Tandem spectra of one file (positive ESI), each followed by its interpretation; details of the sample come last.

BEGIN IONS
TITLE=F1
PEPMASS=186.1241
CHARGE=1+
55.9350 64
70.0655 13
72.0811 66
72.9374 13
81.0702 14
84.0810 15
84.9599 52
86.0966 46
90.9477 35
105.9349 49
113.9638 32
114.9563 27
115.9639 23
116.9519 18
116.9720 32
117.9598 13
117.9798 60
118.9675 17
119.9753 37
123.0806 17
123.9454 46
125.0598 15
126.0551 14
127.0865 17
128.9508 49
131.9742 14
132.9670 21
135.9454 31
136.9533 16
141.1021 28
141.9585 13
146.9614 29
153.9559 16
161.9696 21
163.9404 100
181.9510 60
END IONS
Ion formula probably C8H16N3O2+. A better scan would help confirm this. Some main peaks are unassigned, so the spectrum may be mixed. RT = 0.7 min

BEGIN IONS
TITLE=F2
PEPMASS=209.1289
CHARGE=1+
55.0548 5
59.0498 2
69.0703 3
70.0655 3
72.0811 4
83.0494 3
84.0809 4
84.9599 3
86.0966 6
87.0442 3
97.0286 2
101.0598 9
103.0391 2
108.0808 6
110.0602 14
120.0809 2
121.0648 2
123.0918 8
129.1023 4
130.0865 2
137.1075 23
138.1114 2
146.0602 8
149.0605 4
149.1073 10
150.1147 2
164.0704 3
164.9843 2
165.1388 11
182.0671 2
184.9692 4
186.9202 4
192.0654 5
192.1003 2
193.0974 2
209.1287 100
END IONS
Ion formula probably C11H17N2O2+. (p = 0.78). RT = 0.6 min.
Annotated peaks: 55.0548: C4H7+; 59.0498: C3H7O+; 69.0703: C5H9+; 70.0655: C4H8N+; 72.0811: C4H10N+; 83.0494: C5H7O+; 84.0809: C5H10N+; 86.0966: C5H12N+; 87.0442: C4H7O2+; 97.0286: C5H5O2+; 101.0598: C5H9O2+; 108.0808: C7H10N+; 110.0602: C6H8NO+ loss of C5H9NO; 120.0809: C8H10N+ loss of C3H7NO2; 121.0648: C8H9O+ loss of C3H8N2O; 123.0918: C7H11N2+ loss of C4H6O2; 129.1023: C6H13N2O+ loss of C5H4O; 130.0865: C6H12NO2+ loss of C5H5N; 137.1075: C8H13N2+ loss of C3H4O2; 146.0602: C9H8NO+ loss of C2H9NO; 149.0605: C9H9O2+ loss of C2H8N2; 149.1073: C9H13N2+ loss of C2H4O2; 164.0704: C9H10NO2+ loss of C2H7N; 165.1388: C10H17N2+ loss of CO2; 193.0974: C10H13N2O2+ loss of CH4; 209.1287: C11H17N2O2+ precursor

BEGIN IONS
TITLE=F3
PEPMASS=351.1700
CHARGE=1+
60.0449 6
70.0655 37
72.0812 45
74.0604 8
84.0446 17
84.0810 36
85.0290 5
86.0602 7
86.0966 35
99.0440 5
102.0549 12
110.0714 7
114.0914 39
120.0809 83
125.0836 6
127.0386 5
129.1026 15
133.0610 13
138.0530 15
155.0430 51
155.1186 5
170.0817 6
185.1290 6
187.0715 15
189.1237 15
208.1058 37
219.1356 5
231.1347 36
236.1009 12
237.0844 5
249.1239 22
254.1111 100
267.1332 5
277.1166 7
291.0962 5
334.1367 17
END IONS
Low-mass fragments fit 120.0809 C8H10N+, 102.0549 C4H8NO2+, 86.0966 C5H12N+, 86.0602 C4H8NO+, 84.0810 C5H10N+, 84.0446 C4H6NO+, 74.0604 C3H8NO+, 72.0812 C4H10N+, 70.0655 C4H8N+, 60.0449 C2H6NO+. Commonly read as 120.0809 (phenylalanine immonium), 86.0966 (leucine or isoleucine immonium), 84.0810 (lysine or pipecolate immonium), though other structures fit. No formula scored well. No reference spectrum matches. RT = 0.6 min

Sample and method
Organism or sample type: Rattus norvegicus
MS platform: Q Exactive
Material: feces
Data set: ONR RatStudy
MassIVE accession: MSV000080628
